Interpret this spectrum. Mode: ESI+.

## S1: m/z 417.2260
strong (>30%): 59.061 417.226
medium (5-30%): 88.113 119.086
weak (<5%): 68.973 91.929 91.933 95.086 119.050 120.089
Best ion formula, uncertain: C24H33O6+. A better scan would help confirm this. tR 2.8 min.

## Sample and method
Sample origin: Homo sapiens
MS platform: Q-Exactive
Preparation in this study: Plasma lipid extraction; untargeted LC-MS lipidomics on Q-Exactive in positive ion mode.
Material: plasma
Clinical group: normal control
Method: positive mode LC-MS, Q-Exactive
Title: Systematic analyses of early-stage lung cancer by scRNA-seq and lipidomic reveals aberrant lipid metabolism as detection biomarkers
